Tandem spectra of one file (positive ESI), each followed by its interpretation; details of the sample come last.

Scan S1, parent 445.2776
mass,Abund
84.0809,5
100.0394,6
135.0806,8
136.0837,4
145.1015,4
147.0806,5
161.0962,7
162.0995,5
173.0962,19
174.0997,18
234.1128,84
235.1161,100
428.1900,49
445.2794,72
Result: Best ion formula, uncertain: C21H42NaO8+. Another ion of the same compound would help confirm this. It comes off at 8.1 min.

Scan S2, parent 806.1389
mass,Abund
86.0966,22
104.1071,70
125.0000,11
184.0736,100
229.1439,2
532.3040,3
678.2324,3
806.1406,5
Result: Low-mass fragments fit 104.1071 C5H14NO+, 86.0966 C5H12N+. No confident formula. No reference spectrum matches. It comes off at 8.2 min.

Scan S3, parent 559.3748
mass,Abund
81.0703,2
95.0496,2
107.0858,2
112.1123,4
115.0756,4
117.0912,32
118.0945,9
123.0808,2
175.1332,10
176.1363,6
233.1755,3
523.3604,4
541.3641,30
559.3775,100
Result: Best ion formula, uncertain: C32H51N2O6+. A better scan would help confirm this. (p = 0.70). It comes off at 8.3 min.
Peak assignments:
  81.0703 = C6H9+
  95.0496 = C6H7O+
  107.0858 = C8H11+
  112.1123 = C7H14N+
  115.0756 = C6H11O2+
  117.0912 = C6H13O2+
  123.0808 = C8H11O+
  175.1332 = C9H19O3+
  233.1755 = C12H25O4+
  541.3641 = C32H49N2O5+ (H2O lost)
  559.3775 = C32H51N2O6+ precursor

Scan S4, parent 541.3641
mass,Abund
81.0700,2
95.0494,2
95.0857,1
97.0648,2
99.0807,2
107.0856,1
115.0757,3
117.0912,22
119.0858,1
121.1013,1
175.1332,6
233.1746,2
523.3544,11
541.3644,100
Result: Best ion formula, uncertain: C32H49N2O5+. (p = 0.82). It comes off at 8.3 min.
Peak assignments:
  81.0700 = C6H9+
  95.0494 = C6H7O+
  95.0857 = C7H11+
  97.0648 = C6H9O+
  99.0807 = C6H11O+
  107.0856 = C8H11+
  115.0757 = C6H11O2+
  117.0912 = C6H13O2+
  119.0858 = C9H11+
  121.1013 = C9H13+
  175.1332 = C9H19O3+
  233.1746 = C12H25O4+
  523.3544 = C32H47N2O4+ (H2O lost)
  541.3644 = C32H49N2O5+ precursor

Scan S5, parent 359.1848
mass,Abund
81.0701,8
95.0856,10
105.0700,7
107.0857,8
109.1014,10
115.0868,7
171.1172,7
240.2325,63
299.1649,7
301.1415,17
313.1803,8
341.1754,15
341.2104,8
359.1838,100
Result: Best ion formula, uncertain: C21H27O5+. A better scan would help confirm this. (p = 0.83). It comes off at 8.5 min.
Peak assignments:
  81.0701 = C6H9+
  95.0856 = C7H11+
  105.0700 = C8H9+
  107.0857 = C8H11+
  109.1014 = C8H13+
  171.1172 = C13H15+
  299.1649 = C19H23O3+ (C2H4O2 lost)
  313.1803 = C20H25O3+ (CH2O2 lost)
  341.1754 = C21H25O4+ (H2O lost)
  359.1838 = C21H27O5+ precursor

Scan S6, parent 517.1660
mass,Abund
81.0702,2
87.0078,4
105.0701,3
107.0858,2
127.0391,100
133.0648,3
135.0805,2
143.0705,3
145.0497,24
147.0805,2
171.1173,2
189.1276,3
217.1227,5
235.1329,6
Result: Low-mass fragments fit 145.0497 C6H9O4+, 127.0391 C6H7O3+. Ranked ion formulas (unconfirmed): C21H29N2O13+ 0.47; C33H25O6+ 0.09; C17H35NaO14P+ 0.08. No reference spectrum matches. It comes off at 8.5 min.

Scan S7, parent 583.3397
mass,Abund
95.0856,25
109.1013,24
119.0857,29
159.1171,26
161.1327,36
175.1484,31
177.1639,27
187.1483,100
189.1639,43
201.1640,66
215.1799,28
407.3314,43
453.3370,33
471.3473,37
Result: Ranked ion formulas (unconfirmed): C31H52O8P+ 0.56; C36H48NaO5+ 0.09. If right, neutral C31H51O8P, [M+H]+. Assuming C31H52O8P+: assigned ions: 471.3473 C30H47O4+, 453.3370 C30H45O3+, 407.3314 C29H43O+, 215.1799 C16H23+, 201.1640 C15H21+, 189.1639 C14H21+, 187.1483 C14H19+, 177.1639 C13H21+, 175.1484 C13H19+, 161.1327 C12H17+, 159.1171 C12H15+, 119.0857 C9H11+, 109.1013 C8H13+, 95.0856 C7H11+. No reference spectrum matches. It comes off at 8.6 min.

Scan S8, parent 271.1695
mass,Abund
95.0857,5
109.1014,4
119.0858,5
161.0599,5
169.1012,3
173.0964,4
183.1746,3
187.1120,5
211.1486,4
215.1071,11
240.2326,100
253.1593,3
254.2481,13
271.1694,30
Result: The ion is C18H23O2+. Much of the strong signal is not assigned to this ion. It comes off at 8.8 min.

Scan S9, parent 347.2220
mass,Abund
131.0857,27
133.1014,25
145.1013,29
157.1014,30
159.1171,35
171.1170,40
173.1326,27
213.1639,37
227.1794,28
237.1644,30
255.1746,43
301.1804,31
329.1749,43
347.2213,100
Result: The ion is C21H31O4+. (p = 1.00). It comes off at 8.9 min.
Peak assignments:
  131.0857 = C10H11+
  133.1014 = C10H13+
  145.1013 = C11H13+
  157.1014 = C12H13+
  159.1171 = C12H15+
  171.1170 = C13H15+
  173.1326 = C13H17+
  213.1639 = C16H21+
  227.1794 = C17H23+
  237.1644 = C18H21+
  255.1746 = C18H23O+ (C3H8O3 lost)
  301.1804 = C19H25O3+ (C2H6O lost)
  347.2213 = C21H31O4+ precursor

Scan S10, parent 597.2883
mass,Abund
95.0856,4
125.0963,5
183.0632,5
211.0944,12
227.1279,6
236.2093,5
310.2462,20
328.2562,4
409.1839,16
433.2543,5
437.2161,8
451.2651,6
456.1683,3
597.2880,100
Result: The ion is C28H46NaO12+. Likely class: Glycerolipids. Another ion of the same compound would help confirm this. (p = 0.97). It comes off at 9.2 min.
Peak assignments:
  95.0856 = C7H11+
  125.0963 = C8H13O+
  183.0632 = C7H12NaO4+
  211.0944 = C9H16NaO4+
  227.1279 = C12H19O4+
  409.1839 = C19H30NaO8+
  597.2880 = C28H46NaO12+ precursor

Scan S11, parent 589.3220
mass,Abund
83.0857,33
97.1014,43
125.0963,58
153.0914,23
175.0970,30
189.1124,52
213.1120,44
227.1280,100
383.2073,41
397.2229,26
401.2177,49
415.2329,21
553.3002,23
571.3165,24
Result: Best ion formula, uncertain: C29H49O12+. It comes off at 9.5 min.
Peak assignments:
  83.0857 = C6H11+
  97.1014 = C7H13+
  125.0963 = C8H13O+
  153.0914 = C9H13O2+
  175.0970 = C8H15O4+
  189.1124 = C9H17O4+
  213.1120 = C11H17O4+
  227.1280 = C12H19O4+
  383.2073 = C20H31O7+
  397.2229 = C21H33O7+
  401.2177 = C20H33O8+
  415.2329 = C21H35O8+
  553.3002 = C29H45O10+ (2 H2O lost)

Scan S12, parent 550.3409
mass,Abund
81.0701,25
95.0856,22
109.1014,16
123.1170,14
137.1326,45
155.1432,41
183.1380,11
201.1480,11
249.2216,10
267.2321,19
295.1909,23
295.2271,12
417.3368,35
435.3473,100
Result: Ion C27H52NO8S+, likely [M+NH4]+ of C27H48O8S; structure open. (p = 0.88). It comes off at 9.5 min.
Peak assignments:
  81.0701 = C6H9+
  95.0856 = C7H11+
  109.1014 = C8H13+
  123.1170 = C9H15+
  137.1326 = C10H17+
  155.1432 = C10H19O+
  183.1380 = C11H19O2+
  201.1480 = C11H21O3+
  249.2216 = C17H29O+
  267.2321 = C17H31O2+
  295.1909 = C17H27O4+
  295.2271 = C18H31O3+

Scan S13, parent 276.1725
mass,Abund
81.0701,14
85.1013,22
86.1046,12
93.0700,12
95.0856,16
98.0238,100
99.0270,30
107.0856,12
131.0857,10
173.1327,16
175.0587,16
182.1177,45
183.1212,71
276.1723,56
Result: Low-mass fragments fit 173.1327 C13H17+, 131.0857 C10H11+, 107.0856 C8H11+, 98.0238 C4H4NO2+, 95.0856 C7H11+, 93.0700 C7H9+, 85.1013 C6H13+, 81.0701 C6H9+. No confident formula. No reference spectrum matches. It comes off at 9.7 min.

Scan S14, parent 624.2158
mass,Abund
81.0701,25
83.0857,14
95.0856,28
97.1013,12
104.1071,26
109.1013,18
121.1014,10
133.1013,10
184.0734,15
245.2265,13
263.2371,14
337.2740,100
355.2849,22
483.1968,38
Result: Losses from the precursor: C2H8NO4P to 483.1968. Low-mass fragments fit 133.1013 C10H13+, 121.1014 C9H13+, 109.1013 C8H13+, 104.1071 C5H14NO+, 97.1013 C7H13+, 95.0856 C7H11+, 83.0857 C6H11+, 81.0701 C6H9+. No confident formula. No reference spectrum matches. It comes off at 9.8 min.

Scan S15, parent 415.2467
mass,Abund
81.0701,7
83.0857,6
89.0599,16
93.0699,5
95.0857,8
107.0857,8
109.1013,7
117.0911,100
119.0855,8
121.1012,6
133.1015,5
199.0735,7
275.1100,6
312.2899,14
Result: Low-mass fragments fit 133.1015 C10H13+, 121.1012 C9H13+, 119.0855 C9H11+, 117.0911 C6H13O2+, 109.1013 C8H13+, 107.0857 C8H11+, 95.0857 C7H11+, 93.0699 C7H9+, 89.0599 C4H9O2+, 83.0857 C6H11+, 81.0701 C6H9+. Ranked ion formulas (unconfirmed): C23H36NaO5+ 0.09. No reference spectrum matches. It comes off at 9.8 min.

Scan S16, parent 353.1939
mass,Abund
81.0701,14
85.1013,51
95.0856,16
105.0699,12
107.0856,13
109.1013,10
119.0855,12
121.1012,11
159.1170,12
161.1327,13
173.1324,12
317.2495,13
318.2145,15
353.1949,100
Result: Best ion formula, uncertain: C17H30NaO6+. Another ion of the same compound would help confirm this. (p = 0.89). It comes off at 9.8 min.
Peak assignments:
  81.0701 = C6H9+
  85.1013 = C6H13+
  95.0856 = C7H11+
  105.0699 = C8H9+
  107.0856 = C8H11+
  109.1013 = C8H13+
  119.0855 = C9H11+
  121.1012 = C9H13+
  159.1170 = C12H15+
  161.1327 = C12H17+
  173.1324 = C13H17+
  353.1949 = C17H30NaO6+ precursor

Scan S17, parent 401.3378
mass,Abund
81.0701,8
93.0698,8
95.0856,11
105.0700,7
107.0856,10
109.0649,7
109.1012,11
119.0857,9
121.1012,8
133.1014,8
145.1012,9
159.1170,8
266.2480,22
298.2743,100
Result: Best ion formula, uncertain: C22H45N2O4+. (p = 0.80). It comes off at 9.9 min.
Peak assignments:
  81.0701 = C6H9+
  93.0698 = C7H9+
  95.0856 = C7H11+
  105.0700 = C8H9+
  107.0856 = C8H11+
  109.0649 = C7H9O+
  109.1012 = C8H13+
  119.0857 = C9H11+
  121.1012 = C9H13+
  133.1014 = C10H13+
  145.1012 = C11H13+
  159.1170 = C12H15+
  266.2480 = C17H32NO+
  298.2743 = C18H36NO2+

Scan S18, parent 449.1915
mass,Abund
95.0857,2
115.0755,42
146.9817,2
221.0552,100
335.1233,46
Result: Ion C18H35NaO9P+, likely [M+Na]+ of C18H35O9P; structure open. (p = 0.70). It comes off at 9.9 min.
Peak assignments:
  115.0755 = C6H11O2+
  221.0552 = C6H15NaO5P+
  335.1233 = C12H25NaO7P+
Candidates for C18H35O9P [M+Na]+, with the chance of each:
  CCCCOCCOP(=O)(OCCOC(=O)CCC)OCCOC(=O)CCC (in silico) 0.13
  CCCCOCCOP(=O)(OCCOC(=O)C(C)C)OCCOC(=O)C(C)C (in silico) 0.06
  something else 0.81

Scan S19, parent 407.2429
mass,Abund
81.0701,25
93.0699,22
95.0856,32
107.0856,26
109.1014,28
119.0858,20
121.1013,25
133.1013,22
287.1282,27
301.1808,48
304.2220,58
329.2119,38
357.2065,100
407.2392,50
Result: Low-mass fragments fit 133.1013 C10H13+, 121.1013 C9H13+, 119.0858 C9H11+, 109.1014 C8H13+, 107.0856 C8H11+, 95.0856 C7H11+, 93.0699 C7H9+, 81.0701 C6H9+. No confident formula. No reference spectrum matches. It comes off at 9.9 min.

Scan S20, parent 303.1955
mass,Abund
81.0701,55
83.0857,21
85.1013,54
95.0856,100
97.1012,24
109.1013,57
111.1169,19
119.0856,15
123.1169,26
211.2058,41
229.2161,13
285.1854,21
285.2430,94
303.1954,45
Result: The ion is C19H27O3+. A better scan would help confirm this. (p = 0.97). It comes off at 10.0 min.
Peak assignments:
  81.0701 = C6H9+
  83.0857 = C6H11+
  85.1013 = C6H13+
  95.0856 = C7H11+
  97.1012 = C7H13+
  109.1013 = C8H13+
  111.1169 = C8H15+
  119.0856 = C9H11+
  123.1169 = C9H15+
  285.1854 = C19H25O2+ (H2O lost)
  303.1954 = C19H27O3+ precursor

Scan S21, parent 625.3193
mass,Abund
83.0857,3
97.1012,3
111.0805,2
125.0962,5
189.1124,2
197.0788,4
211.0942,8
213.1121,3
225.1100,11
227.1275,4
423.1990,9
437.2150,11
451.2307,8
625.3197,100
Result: Best ion formula, uncertain: C30H50NaO12+. It comes off at 10.0 min.
Peak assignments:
  83.0857 = C6H11+
  97.1012 = C7H13+
  111.0805 = C7H11O+
  125.0962 = C8H13O+
  189.1124 = C9H17O4+
  197.0788 = C8H14NaO4+
  211.0942 = C9H16NaO4+
  213.1121 = C11H17O4+
  225.1100 = C10H18NaO4+
  227.1275 = C12H19O4+
  423.1990 = C20H32NaO8+
  437.2150 = C21H34NaO8+
  451.2307 = C22H36NaO8+
  625.3197 = C30H50NaO12+ precursor

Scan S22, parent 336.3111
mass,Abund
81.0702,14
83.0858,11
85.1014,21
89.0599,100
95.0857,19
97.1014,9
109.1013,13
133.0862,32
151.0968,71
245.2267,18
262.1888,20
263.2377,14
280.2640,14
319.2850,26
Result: Tentatively Triethylene Glycol Monododecyl Ether, CCCCCCCCCCCCOCCOCCOCCO or a related isomer (C18H38O4, [M+NH4]+). Likely class: Organooxygen compounds. (p = 0.68). It comes off at 10.4 min.
Peak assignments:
  81.0702 = C6H9+
  83.0858 = C6H11+
  85.1014 = C6H13+
  95.0857 = C7H11+
  97.1014 = C7H13+
  109.1013 = C8H13+
  151.0968 = C6H15O4+
  319.2850 = C18H39O4+ (NH3 lost)
Candidates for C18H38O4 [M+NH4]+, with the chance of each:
  Triethylene Glycol Monododecyl Ether, CCCCCCCCCCCCOCCOCCOCCO 0.68
  something else 0.32

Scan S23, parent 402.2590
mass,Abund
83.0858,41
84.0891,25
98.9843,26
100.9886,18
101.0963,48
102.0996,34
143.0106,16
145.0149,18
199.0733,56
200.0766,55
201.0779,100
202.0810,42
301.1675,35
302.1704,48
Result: Low-mass fragments fit 101.0963 C6H13O+, 83.0858 C6H11+. No confident formula. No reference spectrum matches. It comes off at 10.4 min.

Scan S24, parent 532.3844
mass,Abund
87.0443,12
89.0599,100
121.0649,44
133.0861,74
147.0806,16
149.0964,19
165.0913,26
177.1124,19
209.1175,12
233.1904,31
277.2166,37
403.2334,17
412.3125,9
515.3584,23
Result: [M+NH4]+ of C28H50O8, probably CC(C)(C)CC(C)(C)c1ccc(OCCOCCOCCOCCOCCOCCOCCO)cc1. Likely class: Benzene and substituted derivatives. (p = 0.77). It comes off at 10.5 min.
Peak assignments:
  87.0443 = C4H7O2+
  121.0649 = C8H9O+
  147.0806 = C10H11O+
  149.0964 = C10H13O+
  165.0913 = C10H13O2+
  209.1175 = C12H17O3+
  233.1904 = C16H25O+ (*CCOc1ccc(C(C)(C)CC(C)(C)C)cc1)
  277.2166 = C18H29O2+ (*CCOCCOc1ccc(C(C)(C)CC(C)(C)C)cc1)
  403.2334 = C20H35O8+ (*c1ccc(OCCOCCOCCOCCOCCOCCOCCO)cc1)
  515.3584 = C28H51O8+ (NH3 lost)
Candidates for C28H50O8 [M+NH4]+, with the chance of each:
  CC(C)(C)CC(C)(C)c1ccc(OCCOCCOCCOCCOCCOCCOCCO)cc1 0.77
  something else 0.23

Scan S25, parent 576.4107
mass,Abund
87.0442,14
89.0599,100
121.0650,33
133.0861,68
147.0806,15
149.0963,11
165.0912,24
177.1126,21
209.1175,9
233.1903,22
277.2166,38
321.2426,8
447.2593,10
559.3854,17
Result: [M+NH4]+ of C30H54O9; best candidate, uncertain: Anapoe-X-114, CC(C)(C)CC(C)(C)c1ccc(OCCOCCOCCOCCOCCOCCOCCOCCO)cc1. (p = 0.53). It comes off at 10.5 min.
Peak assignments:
  87.0442 = C4H7O2+
  89.0599 = C4H9O2+
  121.0650 = C8H9O+
  133.0861 = C6H13O3+
  147.0806 = C10H11O+
  149.0963 = C10H13O+
  165.0912 = C10H13O2+
  177.1126 = C8H17O4+
  209.1175 = C12H17O3+
  233.1903 = C16H25O+
  277.2166 = C18H29O2+
  447.2593 = C22H39O9+
  559.3854 = C30H55O9+ (NH3 lost)
Candidates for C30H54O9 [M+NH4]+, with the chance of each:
  Anapoe-X-114, CC(C)(C)CC(C)(C)c1ccc(OCCOCCOCCOCCOCCOCCOCCOCCO)cc1 0.53
  CCCCCCCCc1ccc(OCCOCCOCCOCCOCCOCCOCCOCCO)cc1 0.11
  something else 0.36

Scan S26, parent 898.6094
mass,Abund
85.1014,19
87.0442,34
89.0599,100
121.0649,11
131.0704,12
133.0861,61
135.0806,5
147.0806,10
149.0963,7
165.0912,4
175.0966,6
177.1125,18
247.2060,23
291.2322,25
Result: Tentatively CCCCCCCCCc1ccc(OCCOCCOCCOCCOCCOCCOCCOCCOCCOCCOCCOCCOCCOCCOCCO)cc1 or a related isomer (C45H84O16, [M+NH4]+). (p = 0.52). It comes off at 10.6 min.
Peak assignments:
  85.1014 = C6H13+
  87.0442 = C4H7O2+
  89.0599 = C4H9O2+
  121.0649 = C8H9O+
  131.0704 = C6H11O3+
  133.0861 = C6H13O3+
  135.0806 = C9H11O+
  147.0806 = C10H11O+
  149.0963 = C10H13O+
  165.0912 = C10H13O2+
  175.0966 = C8H15O4+
  177.1125 = C8H17O4+
  247.2060 = C17H27O+
  291.2322 = C19H31O2+
Candidates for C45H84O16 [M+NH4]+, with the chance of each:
  CCCCCCCCCc1ccc(OCCOCCOCCOCCOCCOCCOCCOCCOCCOCCOCCOCCOCCOCCOCCO)cc1 0.39
  CCC(C)CCC(CC)c1ccc(OCCOCCOCCOCCOCCOCCOCCOCCOCCOCCOCCOCCOCCOCCOCCO)cc1 0.04
  something else 0.57

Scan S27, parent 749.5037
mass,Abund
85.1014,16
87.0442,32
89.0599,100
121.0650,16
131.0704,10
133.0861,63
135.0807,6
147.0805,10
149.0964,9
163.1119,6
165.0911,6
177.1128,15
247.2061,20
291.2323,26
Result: Tentatively CCCCCCCCCc1ccc(OCCOCCOCCOCCOCCOCCOCCOCCOCCOCCOCCOCCO)cc1 or a related isomer (C39H72O13, [M+H]+). (p = 0.52). It comes off at 10.6 min.
Peak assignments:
  85.1014 = C6H13+
  87.0442 = C4H7O2+
  89.0599 = C4H9O2+
  121.0650 = C8H9O+
  131.0704 = C6H11O3+
  133.0861 = C6H13O3+
  135.0807 = C9H11O+
  147.0805 = C10H11O+
  149.0964 = C10H13O+
  163.1119 = C11H15O+
  165.0911 = C10H13O2+
  177.1128 = C8H17O4+
  247.2061 = C17H27O+
  291.2323 = C19H31O2+
Candidates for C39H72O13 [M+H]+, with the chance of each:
  CCCCCCCCCc1ccc(OCCOCCOCCOCCOCCOCCOCCOCCOCCOCCOCCOCCO)cc1 0.38
  something else 0.62

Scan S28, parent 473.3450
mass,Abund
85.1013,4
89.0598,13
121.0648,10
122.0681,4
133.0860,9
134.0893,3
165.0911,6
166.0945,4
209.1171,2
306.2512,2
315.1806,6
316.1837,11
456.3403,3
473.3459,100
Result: Ion C24H50NaO7+, likely [M+Na]+ of C24H50O7; structure open. Another ion of the same compound would help confirm this. (p = 0.87). It comes off at 10.9 min.
Peak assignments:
  85.1013 = C6H13+
  121.0648 = C8H9O+
  165.0911 = C10H13O2+
  209.1171 = C12H17O3+
  473.3459 = C24H50NaO7+ precursor

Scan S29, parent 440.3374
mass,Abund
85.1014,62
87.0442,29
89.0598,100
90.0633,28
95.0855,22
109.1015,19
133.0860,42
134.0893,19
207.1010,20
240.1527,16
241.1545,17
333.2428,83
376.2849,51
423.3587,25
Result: Best ion formula, uncertain: C25H46NO5+. (p = 0.78). It comes off at 11.1 min.
Peak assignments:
  85.1014 = C6H13+
  87.0442 = C4H7O2+
  95.0855 = C7H11+
  109.1015 = C8H13+
  207.1010 = C12H15O3+
  376.2849 = C23H38NO3+ (C2H8O2 lost)

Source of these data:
Source given for the study: environmental samples
Acquired on: Q Exactive
Preparation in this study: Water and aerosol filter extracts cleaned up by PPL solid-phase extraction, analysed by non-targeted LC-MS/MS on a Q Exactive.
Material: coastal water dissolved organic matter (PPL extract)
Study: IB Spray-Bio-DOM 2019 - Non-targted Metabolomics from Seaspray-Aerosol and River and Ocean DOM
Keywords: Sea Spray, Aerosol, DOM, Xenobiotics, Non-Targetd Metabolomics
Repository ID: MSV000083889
